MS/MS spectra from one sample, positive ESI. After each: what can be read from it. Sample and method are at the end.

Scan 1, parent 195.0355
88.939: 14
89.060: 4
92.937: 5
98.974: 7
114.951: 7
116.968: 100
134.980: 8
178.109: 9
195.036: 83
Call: Reads as inorganic or metal-containing ion. Retention 392 s.

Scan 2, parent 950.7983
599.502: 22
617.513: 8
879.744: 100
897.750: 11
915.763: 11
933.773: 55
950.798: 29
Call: Best ion formula, uncertain: C57H108NO9+. Retention 395 s.
Annotated peaks: 617.513 C39H69O5+; 879.744 C57H99O6+; 897.750 C57H101O7+; 915.763 C57H103O8+; 933.773 C57H105O9+; 950.798 precursor

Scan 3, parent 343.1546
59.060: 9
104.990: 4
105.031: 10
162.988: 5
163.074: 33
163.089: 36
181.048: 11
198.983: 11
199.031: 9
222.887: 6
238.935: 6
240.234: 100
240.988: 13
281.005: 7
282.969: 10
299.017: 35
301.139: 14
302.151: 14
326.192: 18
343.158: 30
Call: Best ion formula, uncertain: C20H23O5+. This scan alone may not settle the call. Retention 396 s.

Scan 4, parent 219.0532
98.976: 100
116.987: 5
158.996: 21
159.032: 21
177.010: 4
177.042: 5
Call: Reads as metal adduct ion. Retention 402 s.

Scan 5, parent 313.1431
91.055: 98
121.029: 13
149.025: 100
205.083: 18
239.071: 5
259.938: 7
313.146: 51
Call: [M+H]+ of C19H20O4; probably Benzyl butyl phthalate, CCCCOC(=O)c1ccccc1C(=O)OCc1ccccc1 or a near isomer. Class: Benzene and substituted derivatives. Retention 404 s.
Annotated peaks: 91.055 C7H7+; 121.029 C7H5O2+; 149.025 C8H5O3+; 239.071 C15H11O3+; 313.146 precursor
Ranked candidates for C19H20O4 [M+H]+: Benzyl butyl phthalate, CCCCOC(=O)c1ccccc1C(=O)OCc1ccccc1 0.45; other 0.55

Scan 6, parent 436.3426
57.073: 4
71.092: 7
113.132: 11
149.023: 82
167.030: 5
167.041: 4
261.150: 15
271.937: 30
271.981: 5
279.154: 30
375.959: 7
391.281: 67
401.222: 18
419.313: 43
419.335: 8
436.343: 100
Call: Best ion formula, uncertain: C26H46NO4+. Class: Benzene and substituted derivatives. This scan alone may not settle the call. Retention 405 s.
Annotated peaks: 113.132 C8H17+; 149.023 C8H5O3+; 391.281 C24H39O4+; 419.313 C26H43O4+; 436.343 precursor
Ranked candidates for C26H42O4 [M+NH4]+: 2-octadecoxycarbonylbenzoic acid, CCCCCCCCCCCCCCCCCCOC(=O)c1ccccc1C(=O)O 0.08; Dinonyl phthalate, CCCCCCCCCOC(=O)c1ccccc1C(=O)OCCCCCCCCC 0.07; Octyl decyl phthalate, CCCCCCCCCCOC(=O)c1ccccc1C(=O)OCCCCCCCC 0.03; other 0.82

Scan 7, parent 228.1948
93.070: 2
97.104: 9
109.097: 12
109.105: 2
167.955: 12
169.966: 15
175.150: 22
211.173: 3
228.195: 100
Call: Best ion formula, uncertain: C13H26NO2+. Retention 421 s.

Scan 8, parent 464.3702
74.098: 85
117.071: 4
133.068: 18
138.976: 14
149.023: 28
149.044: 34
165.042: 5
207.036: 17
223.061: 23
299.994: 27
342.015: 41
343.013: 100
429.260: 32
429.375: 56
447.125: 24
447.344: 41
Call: Mass differences fit NH3 to 447.344. Fragments with one fitting formula: 74.098 C4H12N+. No formula scored well. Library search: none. Retention 422 s.

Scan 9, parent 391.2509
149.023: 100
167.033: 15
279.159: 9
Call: Candidate ion formulas, none certain: C23H35O5+, score 0.22. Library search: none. Retention 469 s.

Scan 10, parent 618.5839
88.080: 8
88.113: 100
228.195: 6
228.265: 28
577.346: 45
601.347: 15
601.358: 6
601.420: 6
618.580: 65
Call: A weak lead: Cer 38:0;O2, C38H77NO3, [M+Na]+. This ion alone may not settle the call. Retention 495 s.
Annotated peaks: 88.113 C5H14N+; 228.195 C13H26NO2+; 618.580 precursor

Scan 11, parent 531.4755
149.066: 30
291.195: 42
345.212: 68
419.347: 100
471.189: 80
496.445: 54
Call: Best ion formula, uncertain: C35H63O3+. This scan alone may not settle the call. Retention 497 s.

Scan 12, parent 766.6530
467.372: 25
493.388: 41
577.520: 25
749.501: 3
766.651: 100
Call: Best ion formula, uncertain: C46H88NO7+. Retention 511 s.
Annotated peaks: 467.372 C28H51O5+; 493.388 C30H53O5+; 577.520 C37H69O4+; 766.651 precursor

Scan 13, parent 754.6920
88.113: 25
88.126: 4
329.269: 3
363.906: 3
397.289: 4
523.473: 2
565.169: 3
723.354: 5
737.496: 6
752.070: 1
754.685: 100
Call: Best ion formula, uncertain: C46H92NO6+. Retention 551 s.
Annotated peaks: 329.269 C19H37O4+; 523.473 C33H63O4+; 754.685 precursor

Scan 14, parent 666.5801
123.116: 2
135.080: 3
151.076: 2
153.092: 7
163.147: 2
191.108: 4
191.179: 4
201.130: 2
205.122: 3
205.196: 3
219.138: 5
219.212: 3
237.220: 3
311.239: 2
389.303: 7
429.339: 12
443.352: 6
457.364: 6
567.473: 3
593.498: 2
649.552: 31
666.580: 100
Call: Ion C44H76NO3+, likely [M+NH4]+ of C44H72O3; structure open. Retention 589 s.
Annotated peaks: 123.116 C9H15+; 135.080 C9H11O+; 151.076 C9H11O2+; 153.092 C9H13O2+; 163.147 C12H19+; 191.108 C12H15O2+; 191.179 C14H23+; 205.122 C13H17O2+; 205.196 C15H25+; 219.138 C14H19O2+; 219.212 C16H27+; 237.220 C16H29O+; 311.239 C22H31O+; 389.303 C25H41O3+; 429.339 C28H45O3+; 443.352 C29H47O3+; 457.364 C30H49O3+; 567.473 C38H63O3+; 593.498 C40H65O3+; 649.552 C44H73O3+; 666.580 precursor
Ranked candidates for C44H72O3 [M+NH4]+: CCCCCCCCCCCCCCCC(=O)Oc1cc2c(c(C)c1C)OC(C)(CCC=C(C)CCC=C(C)CCC=C(C)C)CC2 (in silico) 0.18; other 0.82

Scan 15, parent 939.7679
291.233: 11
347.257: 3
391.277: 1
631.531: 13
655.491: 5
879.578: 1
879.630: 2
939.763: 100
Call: Best ion formula, uncertain: C59H103O8+. Retention 615 s.
Annotated peaks: 291.233 C19H31O2+; 347.257 C22H35O3+; 631.531 C40H71O5+; 655.491 C41H67O6+; 939.763 precursor

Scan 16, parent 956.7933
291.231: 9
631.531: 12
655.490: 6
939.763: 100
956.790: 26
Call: Ion C59H106NO8+, likely [M+NH4]+ of C59H102O8; structure open. Retention 616 s.
Annotated peaks: 291.231 C19H31O2+; 631.531 C40H71O5+; 655.490 C41H67O6+; 939.763 C59H103O8+; 956.790 precursor

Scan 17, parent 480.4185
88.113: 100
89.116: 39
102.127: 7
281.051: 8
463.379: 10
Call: Fragments with one fitting formula: 102.127 C6H16N+, 88.113 C5H14N+. No formula scored well. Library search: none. Retention 617 s.

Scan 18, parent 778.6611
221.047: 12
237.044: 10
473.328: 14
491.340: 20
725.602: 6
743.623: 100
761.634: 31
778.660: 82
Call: Mass differences fit NH3 to 761.634, H2O + NH3 to 743.623. No formula scored well. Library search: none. Retention 694 s.

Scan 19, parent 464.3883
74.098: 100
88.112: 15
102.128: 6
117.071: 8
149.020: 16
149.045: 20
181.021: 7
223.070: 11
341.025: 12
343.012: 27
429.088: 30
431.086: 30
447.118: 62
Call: Fragments with one fitting formula: 102.128 C6H16N+, 88.112 C5H14N+, 74.098 C4H12N+. No formula scored well. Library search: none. Retention 744 s.

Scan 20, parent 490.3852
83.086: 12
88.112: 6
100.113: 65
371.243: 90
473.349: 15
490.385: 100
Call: Fragments with one fitting formula: 100.113 C6H14N+, 88.112 C5H14N+, 83.086 C6H11+. No formula scored well. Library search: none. Retention 785 s.

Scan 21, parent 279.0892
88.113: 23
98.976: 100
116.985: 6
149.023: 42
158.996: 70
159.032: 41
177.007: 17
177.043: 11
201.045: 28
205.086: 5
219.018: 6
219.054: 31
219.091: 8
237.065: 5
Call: Reads as metal adduct ion. Retention 835 s.

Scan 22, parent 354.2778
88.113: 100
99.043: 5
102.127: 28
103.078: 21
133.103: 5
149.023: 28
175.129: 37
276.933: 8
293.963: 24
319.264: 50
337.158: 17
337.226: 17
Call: Fragments with one fitting formula: 102.127 C6H16N+, 88.113 C5H14N+. No formula scored well. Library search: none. Retention 837 s.

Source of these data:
Organism or sample type: Homo sapiens
Study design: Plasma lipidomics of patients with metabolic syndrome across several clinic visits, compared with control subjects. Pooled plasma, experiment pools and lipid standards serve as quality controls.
Material: lipid standards
Run type: standard
Study: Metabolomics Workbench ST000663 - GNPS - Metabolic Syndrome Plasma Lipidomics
Keywords: Metabolomics Workbench, ST000663, MS analysis
